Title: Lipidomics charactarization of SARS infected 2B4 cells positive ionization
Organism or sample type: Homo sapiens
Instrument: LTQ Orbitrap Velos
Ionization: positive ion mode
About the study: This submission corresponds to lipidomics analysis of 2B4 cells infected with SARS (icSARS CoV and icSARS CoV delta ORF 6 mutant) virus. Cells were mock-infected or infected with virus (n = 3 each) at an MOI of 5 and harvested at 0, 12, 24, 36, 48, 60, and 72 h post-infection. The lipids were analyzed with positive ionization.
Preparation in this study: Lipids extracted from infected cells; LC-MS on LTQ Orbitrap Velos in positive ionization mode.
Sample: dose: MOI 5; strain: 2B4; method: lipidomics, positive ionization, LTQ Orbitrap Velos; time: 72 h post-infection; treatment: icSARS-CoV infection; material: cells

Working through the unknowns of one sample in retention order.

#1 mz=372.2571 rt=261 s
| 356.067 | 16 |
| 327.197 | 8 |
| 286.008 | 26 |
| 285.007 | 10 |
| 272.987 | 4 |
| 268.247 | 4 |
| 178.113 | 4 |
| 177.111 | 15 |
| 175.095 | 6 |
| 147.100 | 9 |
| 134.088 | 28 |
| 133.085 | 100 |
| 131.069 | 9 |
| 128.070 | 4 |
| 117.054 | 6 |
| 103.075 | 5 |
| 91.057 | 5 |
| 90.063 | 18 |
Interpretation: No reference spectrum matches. No formula scored well. By mass alone: 133.085 C6H13O3+, 117.054 C5H9O3+, 103.075 C5H11O2+. Possible markers: 133.085 (polyethylene glycol unit).

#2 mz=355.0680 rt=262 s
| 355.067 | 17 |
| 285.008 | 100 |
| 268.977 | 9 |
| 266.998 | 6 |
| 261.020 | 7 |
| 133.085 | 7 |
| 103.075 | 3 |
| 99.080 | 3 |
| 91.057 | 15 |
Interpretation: Likely siloxane background ion. Estimated probability 0.95.

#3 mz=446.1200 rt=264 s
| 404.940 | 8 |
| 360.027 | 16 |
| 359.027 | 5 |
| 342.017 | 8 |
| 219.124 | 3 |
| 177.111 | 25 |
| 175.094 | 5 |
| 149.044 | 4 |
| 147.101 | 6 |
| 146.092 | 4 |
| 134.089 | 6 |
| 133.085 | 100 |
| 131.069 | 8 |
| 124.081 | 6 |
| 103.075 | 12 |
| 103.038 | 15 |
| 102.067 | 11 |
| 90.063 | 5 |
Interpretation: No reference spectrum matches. No formula scored well. By mass alone: 147.101 C7H15O3+, 133.085 C6H13O3+, 131.069 C6H11O3+, 103.075 C5H11O2+, 103.038 C4H7O3+. Possible markers: 133.085 (polyethylene glycol unit).

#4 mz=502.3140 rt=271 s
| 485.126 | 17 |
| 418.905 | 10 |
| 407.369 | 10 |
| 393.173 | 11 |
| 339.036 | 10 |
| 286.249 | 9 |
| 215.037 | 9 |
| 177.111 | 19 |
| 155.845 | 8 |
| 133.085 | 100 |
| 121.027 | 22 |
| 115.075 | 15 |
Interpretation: Tentative composition C29H44NO6+. This scan alone may not settle the call. Estimated probability 0.70.
Assigned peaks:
- 115.075 = C6H11O2+
- 121.027 = C7H5O2+

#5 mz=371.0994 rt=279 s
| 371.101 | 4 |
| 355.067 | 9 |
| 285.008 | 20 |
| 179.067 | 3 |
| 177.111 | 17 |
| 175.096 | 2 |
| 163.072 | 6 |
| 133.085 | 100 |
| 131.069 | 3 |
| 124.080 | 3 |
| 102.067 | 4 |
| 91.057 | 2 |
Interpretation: Likely siloxane background ion. Estimated probability 0.95.

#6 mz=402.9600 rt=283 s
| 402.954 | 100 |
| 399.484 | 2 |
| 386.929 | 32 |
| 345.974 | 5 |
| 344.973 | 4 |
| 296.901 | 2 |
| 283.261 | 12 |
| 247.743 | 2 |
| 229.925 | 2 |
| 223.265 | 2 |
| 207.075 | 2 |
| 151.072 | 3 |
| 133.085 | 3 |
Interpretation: Likely inorganic or metal-containing ion. Estimated probability 0.80.

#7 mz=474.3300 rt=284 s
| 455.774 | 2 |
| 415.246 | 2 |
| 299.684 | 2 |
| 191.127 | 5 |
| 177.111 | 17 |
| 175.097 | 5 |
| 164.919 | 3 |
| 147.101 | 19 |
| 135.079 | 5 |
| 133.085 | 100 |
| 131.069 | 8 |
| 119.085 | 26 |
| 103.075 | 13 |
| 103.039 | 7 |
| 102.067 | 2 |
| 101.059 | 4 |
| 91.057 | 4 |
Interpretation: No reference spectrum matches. Tentative formulas, best first: C27H44N3O4+ (score 0.38, explains 76%). By mass alone: 147.101 C7H15O3+, 133.085 C6H13O3+, 131.069 C6H11O3+, 119.085 C9H11+, 103.075 C5H11O2+, 103.039 C4H7O3+. Possible markers: 133.085 (polyethylene glycol unit).

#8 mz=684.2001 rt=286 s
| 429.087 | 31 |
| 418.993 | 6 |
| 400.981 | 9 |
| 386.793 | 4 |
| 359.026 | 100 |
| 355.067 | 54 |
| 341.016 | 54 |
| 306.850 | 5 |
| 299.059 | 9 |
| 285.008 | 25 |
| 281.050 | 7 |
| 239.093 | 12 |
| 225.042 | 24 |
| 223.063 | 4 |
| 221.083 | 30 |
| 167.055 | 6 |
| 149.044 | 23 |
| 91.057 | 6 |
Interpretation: Likely siloxane background ion. Estimated probability 0.95.

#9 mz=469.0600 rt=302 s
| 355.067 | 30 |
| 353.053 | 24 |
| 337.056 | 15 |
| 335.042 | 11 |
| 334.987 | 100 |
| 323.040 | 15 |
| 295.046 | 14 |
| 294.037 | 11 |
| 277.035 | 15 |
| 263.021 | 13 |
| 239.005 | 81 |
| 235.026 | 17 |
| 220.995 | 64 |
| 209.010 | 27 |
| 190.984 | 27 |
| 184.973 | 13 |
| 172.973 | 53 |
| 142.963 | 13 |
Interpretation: Likely metal adduct ion. Estimated probability 0.51.

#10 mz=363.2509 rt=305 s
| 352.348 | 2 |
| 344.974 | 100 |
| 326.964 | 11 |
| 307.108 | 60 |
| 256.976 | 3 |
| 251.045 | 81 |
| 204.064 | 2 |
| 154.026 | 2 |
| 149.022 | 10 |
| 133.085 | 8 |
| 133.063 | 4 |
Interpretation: Tentative composition C22H35O4+. Some main peaks are unassigned, so the spectrum may be mixed.

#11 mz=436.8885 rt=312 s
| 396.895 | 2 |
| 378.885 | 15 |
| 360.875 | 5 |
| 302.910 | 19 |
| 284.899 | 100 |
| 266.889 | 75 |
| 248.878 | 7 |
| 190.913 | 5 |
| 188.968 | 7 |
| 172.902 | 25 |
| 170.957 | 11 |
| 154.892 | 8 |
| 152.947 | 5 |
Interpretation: Likely inorganic or metal-containing ion. Estimated probability 0.80.

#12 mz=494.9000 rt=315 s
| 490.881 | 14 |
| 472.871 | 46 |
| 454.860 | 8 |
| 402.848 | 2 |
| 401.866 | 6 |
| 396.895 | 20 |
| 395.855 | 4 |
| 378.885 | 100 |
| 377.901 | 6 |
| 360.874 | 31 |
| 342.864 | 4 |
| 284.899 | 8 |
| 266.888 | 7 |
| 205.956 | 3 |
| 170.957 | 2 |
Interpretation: Likely inorganic or metal-containing ion. Estimated probability 0.80.

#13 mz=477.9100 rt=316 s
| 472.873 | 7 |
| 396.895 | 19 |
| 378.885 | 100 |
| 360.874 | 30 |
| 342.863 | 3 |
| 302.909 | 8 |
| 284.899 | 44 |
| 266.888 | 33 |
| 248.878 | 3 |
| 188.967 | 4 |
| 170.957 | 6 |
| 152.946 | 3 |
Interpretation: Likely inorganic or metal-containing ion. Estimated probability 0.80.

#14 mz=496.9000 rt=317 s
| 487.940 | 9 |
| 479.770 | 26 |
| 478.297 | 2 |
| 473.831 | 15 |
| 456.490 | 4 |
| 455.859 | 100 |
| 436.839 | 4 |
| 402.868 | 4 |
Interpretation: Likely inorganic or metal-containing ion. This scan alone may not settle the call. Estimated probability 0.78.

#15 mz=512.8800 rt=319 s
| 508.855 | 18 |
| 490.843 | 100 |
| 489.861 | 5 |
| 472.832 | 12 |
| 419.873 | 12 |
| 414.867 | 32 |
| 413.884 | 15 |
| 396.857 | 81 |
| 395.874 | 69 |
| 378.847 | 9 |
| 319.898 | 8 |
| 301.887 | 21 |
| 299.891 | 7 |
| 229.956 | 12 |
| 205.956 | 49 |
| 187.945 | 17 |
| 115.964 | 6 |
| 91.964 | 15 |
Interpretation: Likely inorganic or metal-containing ion. Estimated probability 0.80.

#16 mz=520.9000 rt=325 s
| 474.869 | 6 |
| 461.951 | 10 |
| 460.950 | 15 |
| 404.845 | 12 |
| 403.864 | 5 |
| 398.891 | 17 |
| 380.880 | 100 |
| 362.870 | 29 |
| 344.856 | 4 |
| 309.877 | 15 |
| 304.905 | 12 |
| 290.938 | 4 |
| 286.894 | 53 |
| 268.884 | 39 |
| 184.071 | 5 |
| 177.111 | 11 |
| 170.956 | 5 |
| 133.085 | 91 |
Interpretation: Likely inorganic or metal-containing ion. Estimated probability 0.80.

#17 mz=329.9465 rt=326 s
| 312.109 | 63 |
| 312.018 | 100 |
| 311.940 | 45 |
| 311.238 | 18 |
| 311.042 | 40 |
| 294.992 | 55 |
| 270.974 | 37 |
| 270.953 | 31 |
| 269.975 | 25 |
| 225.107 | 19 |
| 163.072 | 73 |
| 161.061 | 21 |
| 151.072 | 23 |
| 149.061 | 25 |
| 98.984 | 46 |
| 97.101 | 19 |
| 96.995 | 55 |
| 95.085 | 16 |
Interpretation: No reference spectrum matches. No formula scored well. By mass alone: 97.101 C7H13+, 95.085 C7H11+.

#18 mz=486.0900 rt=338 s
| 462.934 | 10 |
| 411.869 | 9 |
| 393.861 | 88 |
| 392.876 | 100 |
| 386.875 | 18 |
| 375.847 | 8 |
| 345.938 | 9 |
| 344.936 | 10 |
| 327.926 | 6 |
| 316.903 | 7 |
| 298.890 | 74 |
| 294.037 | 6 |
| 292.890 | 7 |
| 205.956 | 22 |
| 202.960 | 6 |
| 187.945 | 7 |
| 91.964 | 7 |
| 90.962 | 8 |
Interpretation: Likely inorganic or metal-containing ion. Estimated probability 0.65.

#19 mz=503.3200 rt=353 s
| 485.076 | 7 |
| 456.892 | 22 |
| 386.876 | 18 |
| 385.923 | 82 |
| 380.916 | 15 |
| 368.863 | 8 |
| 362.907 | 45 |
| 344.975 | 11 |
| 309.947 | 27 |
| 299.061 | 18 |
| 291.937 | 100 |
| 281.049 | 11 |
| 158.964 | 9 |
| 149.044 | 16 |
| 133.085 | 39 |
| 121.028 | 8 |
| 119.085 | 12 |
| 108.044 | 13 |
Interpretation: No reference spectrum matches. No formula scored well. By mass alone: 133.085 C6H13O3+, 119.085 C9H11+, 108.044 C6H6NO+. Possible markers: 133.085 (polyethylene glycol unit).

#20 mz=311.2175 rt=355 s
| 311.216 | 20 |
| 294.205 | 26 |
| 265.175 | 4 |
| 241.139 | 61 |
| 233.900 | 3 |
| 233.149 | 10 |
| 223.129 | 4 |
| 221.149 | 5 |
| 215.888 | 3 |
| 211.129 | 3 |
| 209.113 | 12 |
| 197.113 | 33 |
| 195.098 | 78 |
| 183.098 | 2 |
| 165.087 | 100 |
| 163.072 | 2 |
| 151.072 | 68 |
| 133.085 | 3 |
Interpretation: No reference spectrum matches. Tentative formulas, best first: C16H32NaO4+ (score 0.10, explains 84%).

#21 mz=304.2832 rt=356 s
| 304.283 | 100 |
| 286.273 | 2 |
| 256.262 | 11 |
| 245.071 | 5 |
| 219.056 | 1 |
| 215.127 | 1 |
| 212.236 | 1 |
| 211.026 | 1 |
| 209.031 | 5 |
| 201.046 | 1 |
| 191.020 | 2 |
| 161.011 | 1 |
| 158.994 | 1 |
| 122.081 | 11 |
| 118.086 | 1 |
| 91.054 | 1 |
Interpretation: Tentative composition C17H38NO3+. Estimated probability 0.80.
Assigned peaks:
- 91.054 = C7H7+
- 118.086 = C5H12NO2+ (C12H26O lost)
- 122.081 = C4H12NO3+ (C13H26 lost)
- 212.236 = C14H30N+ (C3H8O3 lost)
- 256.262 = C16H34NO+ (CH4O2 lost)
- 286.273 = C17H36NO2+ (H2O lost)
- 304.283 = C17H38NO3+ precursor

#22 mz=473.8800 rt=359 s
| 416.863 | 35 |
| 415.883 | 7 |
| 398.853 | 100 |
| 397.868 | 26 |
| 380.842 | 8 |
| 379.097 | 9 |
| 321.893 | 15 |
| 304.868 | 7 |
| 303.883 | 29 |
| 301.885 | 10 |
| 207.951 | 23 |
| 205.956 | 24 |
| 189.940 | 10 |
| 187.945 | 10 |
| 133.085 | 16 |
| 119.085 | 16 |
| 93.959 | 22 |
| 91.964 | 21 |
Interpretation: Likely inorganic or metal-containing ion. Estimated probability 0.80.

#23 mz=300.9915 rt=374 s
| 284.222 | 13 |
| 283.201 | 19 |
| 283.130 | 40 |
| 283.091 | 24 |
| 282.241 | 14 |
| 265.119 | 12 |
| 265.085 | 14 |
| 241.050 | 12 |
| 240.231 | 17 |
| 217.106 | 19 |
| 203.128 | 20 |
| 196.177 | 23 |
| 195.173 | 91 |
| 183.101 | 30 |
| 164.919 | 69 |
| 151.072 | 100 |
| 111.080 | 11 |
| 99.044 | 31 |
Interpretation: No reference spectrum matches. No formula scored well. By mass alone: 99.044 C5H7O2+.

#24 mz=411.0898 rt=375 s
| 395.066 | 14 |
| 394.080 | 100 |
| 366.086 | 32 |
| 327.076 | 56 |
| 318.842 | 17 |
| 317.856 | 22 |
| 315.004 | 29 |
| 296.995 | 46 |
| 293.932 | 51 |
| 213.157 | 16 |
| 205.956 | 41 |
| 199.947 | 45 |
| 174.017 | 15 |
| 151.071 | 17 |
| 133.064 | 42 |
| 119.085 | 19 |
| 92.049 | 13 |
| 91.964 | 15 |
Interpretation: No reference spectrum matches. No formula scored well. By mass alone: 119.085 C9H11+, 92.049 C6H6N+.

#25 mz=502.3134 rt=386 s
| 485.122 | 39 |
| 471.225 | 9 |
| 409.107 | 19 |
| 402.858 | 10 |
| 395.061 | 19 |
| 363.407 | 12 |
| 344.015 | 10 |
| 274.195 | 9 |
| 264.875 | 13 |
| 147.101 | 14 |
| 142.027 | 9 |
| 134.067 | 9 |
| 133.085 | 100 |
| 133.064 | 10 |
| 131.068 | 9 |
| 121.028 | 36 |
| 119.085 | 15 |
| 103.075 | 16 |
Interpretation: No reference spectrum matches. No formula scored well. By mass alone: 147.101 C7H15O3+, 133.085 C6H13O3+, 119.085 C9H11+, 103.075 C5H11O2+. Possible markers: 133.085 (polyethylene glycol unit).
